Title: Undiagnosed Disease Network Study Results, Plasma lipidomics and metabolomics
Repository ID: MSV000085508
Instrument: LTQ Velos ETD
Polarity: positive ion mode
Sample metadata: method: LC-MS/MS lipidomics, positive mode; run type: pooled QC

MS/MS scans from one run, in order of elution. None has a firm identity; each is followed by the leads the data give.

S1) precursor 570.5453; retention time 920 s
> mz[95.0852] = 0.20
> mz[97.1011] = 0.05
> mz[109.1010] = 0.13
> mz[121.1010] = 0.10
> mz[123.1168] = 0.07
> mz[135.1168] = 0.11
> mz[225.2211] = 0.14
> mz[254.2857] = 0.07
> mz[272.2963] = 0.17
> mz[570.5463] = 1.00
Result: Low-mass fragments fit 135.1168 C10H15+, 123.1168 C9H15+, 121.1010 C9H13+, 109.1010 C8H13+, 97.1011 C7H13+, 95.0852 C7H11+.

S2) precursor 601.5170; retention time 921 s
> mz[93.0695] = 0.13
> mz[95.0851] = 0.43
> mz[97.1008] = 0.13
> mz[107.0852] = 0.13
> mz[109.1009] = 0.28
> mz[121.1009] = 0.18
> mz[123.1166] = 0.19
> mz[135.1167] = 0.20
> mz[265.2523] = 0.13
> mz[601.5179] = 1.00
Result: Ion C39H69O4+, likely [M+H-H2O]+ of C39H70O5; structure open.
Peaks:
93.0695 C7H9+
95.0851 C7H11+
97.1008 C7H13+
107.0852 C8H11+
109.1009 C8H13+
121.1009 C9H13+
123.1166 C9H15+
135.1167 C10H15+
265.2523 C18H33O+
601.5179 C39H69O4+ precursor

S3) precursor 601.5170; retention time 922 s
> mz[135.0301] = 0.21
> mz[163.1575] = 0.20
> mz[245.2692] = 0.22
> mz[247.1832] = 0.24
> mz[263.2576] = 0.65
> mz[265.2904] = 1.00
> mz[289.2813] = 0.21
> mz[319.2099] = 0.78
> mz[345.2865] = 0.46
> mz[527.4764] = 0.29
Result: Tentative composition C39H69O4+. A better scan would help confirm this. Much of the strong signal is not assigned to this ion.

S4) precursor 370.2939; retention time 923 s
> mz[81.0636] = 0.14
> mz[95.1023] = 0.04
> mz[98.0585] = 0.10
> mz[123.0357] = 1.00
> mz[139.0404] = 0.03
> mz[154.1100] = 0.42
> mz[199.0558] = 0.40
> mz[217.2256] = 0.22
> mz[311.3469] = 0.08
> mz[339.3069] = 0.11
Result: Tentative composition C21H40NO4+. A better scan would help confirm this. Much of the strong signal is not assigned to this ion.

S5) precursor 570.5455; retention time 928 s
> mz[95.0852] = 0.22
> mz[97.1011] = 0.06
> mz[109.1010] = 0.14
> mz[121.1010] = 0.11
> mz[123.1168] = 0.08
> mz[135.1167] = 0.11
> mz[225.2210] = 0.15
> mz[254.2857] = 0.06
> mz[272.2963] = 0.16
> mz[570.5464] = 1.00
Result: Low-mass fragments fit 135.1167 C10H15+, 123.1168 C9H15+, 121.1010 C9H13+, 109.1010 C8H13+, 97.1011 C7H13+, 95.0852 C7H11+.

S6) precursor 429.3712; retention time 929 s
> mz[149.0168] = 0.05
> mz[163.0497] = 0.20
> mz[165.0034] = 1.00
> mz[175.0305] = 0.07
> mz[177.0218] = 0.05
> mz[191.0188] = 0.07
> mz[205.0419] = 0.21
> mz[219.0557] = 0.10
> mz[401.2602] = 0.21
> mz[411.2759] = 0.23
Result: Ion formula C29H49O2+; adduct and structure open. A better scan would help confirm this. Much of the strong signal is not assigned to this ion.

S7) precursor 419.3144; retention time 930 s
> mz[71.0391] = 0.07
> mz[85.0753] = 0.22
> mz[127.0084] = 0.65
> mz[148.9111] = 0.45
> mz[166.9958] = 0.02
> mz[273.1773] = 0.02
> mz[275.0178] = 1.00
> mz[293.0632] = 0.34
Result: Ion formula C26H43O4+; adduct and structure open. A better scan would help confirm this. Much of the strong signal is not assigned to this ion.

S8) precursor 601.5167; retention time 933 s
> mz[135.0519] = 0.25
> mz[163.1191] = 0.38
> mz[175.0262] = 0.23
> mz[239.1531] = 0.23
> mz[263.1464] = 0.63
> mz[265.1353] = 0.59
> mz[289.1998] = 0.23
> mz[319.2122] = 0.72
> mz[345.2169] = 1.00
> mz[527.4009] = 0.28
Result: Tentative composition C39H69O4+. A better scan would help confirm this. Much of the strong signal is not assigned to this ion.

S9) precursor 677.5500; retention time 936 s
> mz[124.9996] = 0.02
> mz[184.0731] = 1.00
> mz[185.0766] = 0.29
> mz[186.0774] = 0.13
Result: Likely inorganic or metal-containing ion. A better scan would help confirm this.

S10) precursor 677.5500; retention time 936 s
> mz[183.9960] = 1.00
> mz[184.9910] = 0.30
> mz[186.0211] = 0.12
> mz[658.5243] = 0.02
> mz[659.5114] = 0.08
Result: Likely inorganic or metal-containing ion. A better scan would help confirm this.

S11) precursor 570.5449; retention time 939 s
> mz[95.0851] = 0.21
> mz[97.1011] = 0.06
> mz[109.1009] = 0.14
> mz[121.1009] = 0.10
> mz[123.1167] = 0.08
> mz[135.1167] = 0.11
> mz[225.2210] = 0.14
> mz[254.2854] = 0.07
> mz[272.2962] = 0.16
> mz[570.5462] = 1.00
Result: Low-mass fragments fit 135.1167 C10H15+, 123.1167 C9H15+, 121.1009 C9H13+, 109.1009 C8H13+, 97.1011 C7H13+, 95.0851 C7H11+.

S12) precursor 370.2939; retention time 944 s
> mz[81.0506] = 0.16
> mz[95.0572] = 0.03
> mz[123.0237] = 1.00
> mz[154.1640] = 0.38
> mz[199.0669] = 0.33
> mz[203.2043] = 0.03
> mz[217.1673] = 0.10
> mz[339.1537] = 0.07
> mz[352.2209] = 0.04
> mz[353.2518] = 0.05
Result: Tentative composition C21H40NO4+. A better scan would help confirm this.

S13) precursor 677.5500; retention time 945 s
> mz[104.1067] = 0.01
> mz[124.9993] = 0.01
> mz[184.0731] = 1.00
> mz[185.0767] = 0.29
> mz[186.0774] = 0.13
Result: Likely inorganic or metal-containing ion. A better scan would help confirm this.

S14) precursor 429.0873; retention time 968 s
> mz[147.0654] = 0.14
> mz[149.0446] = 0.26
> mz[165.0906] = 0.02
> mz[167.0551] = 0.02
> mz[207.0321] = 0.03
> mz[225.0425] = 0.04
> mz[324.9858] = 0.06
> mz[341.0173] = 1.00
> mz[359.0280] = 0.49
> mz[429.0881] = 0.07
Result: Likely siloxane background ion.

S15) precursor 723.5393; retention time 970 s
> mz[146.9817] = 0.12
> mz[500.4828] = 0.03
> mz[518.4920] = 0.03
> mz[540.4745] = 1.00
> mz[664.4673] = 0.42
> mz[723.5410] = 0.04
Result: A weak lead: SM 34:2;O2, C39H77N2O6P, [M+Na]+.
Peaks:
146.9817 C2H5NaO4P+
664.4673 C36H68NNaO6P+ (C3H9N lost)
723.5410 C39H77N2NaO6P+ precursor

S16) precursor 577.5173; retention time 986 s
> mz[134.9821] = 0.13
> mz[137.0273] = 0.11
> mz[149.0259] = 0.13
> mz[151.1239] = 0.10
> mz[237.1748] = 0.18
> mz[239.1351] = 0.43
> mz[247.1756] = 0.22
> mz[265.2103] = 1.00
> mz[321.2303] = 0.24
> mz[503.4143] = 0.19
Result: Ion formula C37H69O4+; adduct and structure open. A better scan would help confirm this. Much of the strong signal is not assigned to this ion.

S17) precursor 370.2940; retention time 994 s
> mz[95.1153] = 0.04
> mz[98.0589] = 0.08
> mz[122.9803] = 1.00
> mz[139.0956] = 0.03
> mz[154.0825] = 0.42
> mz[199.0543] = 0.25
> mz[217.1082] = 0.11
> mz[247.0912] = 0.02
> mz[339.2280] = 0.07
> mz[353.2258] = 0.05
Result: Tentative composition C21H40NO4+. A better scan would help confirm this. Much of the strong signal is not assigned to this ion.

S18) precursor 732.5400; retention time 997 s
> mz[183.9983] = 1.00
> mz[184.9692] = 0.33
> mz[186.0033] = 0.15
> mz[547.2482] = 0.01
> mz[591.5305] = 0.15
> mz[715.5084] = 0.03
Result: Tentative composition C40H77NO8P+. The selected precursor is its M+2 isotope peak.

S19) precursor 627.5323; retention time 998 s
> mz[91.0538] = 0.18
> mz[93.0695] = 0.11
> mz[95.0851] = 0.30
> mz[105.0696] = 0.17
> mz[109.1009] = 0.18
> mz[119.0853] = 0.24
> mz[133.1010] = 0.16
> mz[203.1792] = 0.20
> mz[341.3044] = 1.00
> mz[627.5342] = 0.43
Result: Tentative composition C41H71O4+.
Peaks:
91.0538 C7H7+
93.0695 C7H9+
95.0851 C7H11+
105.0696 C8H9+
109.1009 C8H13+
119.0853 C9H11+
133.1010 C10H13+
203.1792 C15H23+
341.3044 C21H41O3+
627.5342 C41H71O4+ precursor

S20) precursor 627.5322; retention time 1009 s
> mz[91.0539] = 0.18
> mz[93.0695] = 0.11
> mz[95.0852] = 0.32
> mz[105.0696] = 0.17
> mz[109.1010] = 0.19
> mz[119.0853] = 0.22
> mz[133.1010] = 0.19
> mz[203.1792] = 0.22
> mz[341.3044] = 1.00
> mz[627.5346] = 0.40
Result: Tentative composition C41H71O4+.
Peaks:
91.0539 C7H7+
93.0695 C7H9+
95.0852 C7H11+
105.0696 C8H9+
109.1010 C8H13+
119.0853 C9H11+
133.1010 C10H13+
203.1792 C15H23+
341.3044 C21H41O3+
627.5346 C41H71O4+ precursor

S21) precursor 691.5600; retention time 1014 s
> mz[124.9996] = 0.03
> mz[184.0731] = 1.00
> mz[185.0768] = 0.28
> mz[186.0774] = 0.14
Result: Likely inorganic or metal-containing ion. A better scan would help confirm this.

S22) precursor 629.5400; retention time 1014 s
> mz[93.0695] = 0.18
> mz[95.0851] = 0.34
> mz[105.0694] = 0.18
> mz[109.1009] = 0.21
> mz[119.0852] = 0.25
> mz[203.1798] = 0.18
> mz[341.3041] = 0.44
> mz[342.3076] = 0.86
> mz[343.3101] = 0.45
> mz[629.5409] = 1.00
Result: Low-mass fragments fit 119.0852 C9H11+, 109.1009 C8H13+, 105.0694 C8H9+, 95.0851 C7H11+, 93.0695 C7H9+.

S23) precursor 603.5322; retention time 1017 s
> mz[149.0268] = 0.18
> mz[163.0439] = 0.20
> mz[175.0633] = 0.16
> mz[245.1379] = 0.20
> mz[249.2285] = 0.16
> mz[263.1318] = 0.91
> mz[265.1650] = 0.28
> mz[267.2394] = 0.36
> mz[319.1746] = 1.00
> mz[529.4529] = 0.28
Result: Ion formula C39H71O4+; adduct and structure open. A better scan would help confirm this. Much of the strong signal is not assigned to this ion.

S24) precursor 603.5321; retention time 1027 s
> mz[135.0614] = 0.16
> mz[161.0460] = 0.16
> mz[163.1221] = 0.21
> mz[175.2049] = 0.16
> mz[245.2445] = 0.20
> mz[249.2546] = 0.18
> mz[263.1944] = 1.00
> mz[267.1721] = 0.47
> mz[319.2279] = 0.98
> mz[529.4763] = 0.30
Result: Tentative composition C39H71O4+.

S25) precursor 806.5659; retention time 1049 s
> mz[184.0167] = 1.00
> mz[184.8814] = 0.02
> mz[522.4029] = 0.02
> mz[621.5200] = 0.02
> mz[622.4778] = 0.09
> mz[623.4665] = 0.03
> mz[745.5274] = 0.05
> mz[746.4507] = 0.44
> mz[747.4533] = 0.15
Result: Tentative composition C46H81NO8P+. A better scan would help confirm this.

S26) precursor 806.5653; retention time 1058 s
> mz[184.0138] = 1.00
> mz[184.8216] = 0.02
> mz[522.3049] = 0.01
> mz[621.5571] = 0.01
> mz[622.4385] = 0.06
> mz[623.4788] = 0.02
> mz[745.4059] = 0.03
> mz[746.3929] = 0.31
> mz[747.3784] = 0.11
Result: Tentative composition C46H81NO8P+. A better scan would help confirm this.

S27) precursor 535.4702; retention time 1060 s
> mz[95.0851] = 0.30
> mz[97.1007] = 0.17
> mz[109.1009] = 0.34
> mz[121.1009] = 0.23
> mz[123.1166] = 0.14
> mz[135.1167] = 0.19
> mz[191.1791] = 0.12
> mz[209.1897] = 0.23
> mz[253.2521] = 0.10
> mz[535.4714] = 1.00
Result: Tentative composition C34H63O4+.
Peaks:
95.0851 C7H11+
97.1007 C7H13+
109.1009 C8H13+
121.1009 C9H13+
123.1166 C9H15+
135.1167 C10H15+
191.1791 C14H23+
209.1897 C14H25O+
253.2521 C17H33O+
535.4714 C34H63O4+ precursor

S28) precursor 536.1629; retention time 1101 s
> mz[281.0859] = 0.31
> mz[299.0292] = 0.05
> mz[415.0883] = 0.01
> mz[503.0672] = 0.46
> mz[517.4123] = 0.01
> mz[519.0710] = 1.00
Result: Likely siloxane background ion. A better scan would help confirm this.

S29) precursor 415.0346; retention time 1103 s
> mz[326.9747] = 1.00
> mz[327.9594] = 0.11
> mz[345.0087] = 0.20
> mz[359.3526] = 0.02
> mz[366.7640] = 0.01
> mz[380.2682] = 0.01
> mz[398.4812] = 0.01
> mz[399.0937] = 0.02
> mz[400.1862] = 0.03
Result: Likely inorganic or metal-containing ion. A better scan would help confirm this.

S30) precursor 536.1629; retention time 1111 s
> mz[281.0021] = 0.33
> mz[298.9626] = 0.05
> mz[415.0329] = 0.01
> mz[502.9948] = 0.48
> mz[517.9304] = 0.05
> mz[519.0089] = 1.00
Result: Likely siloxane background ion. A better scan would help confirm this.

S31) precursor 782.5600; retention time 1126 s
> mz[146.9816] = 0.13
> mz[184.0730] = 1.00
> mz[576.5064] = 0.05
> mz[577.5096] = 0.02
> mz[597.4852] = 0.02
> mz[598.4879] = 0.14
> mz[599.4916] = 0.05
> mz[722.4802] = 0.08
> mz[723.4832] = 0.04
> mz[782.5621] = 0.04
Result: Tentative composition C42H82NNaO8P+. Class: Glycerophospholipids.
Peaks:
146.9816 C2H5NaO4P+
782.5621 C42H82NNaO8P+ precursor

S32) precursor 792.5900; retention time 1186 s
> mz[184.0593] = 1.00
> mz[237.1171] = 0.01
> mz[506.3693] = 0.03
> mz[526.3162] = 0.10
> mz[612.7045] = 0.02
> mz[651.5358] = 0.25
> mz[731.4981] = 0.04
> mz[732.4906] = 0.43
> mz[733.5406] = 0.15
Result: Tentative composition C46H83NO7P+. A better scan would help confirm this.
Peaks:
184.0593 C8H10NO4+
651.5358 C43H71O4+ (C3H12NO3P lost)
733.5406 C43H76NO6P+•

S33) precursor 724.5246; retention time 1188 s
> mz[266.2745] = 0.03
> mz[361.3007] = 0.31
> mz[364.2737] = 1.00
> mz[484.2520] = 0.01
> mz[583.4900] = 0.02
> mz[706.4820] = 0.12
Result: Tentative composition C41H75NO7P+.

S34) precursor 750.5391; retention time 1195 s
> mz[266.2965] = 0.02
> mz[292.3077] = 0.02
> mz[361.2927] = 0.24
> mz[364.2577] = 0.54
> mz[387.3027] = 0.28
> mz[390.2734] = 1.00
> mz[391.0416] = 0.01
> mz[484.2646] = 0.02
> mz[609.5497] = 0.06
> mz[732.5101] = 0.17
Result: Tentative composition C43H77NO7P+.
Peaks:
390.2734 C24H38O4+•
732.5101 C43H73O7P+•
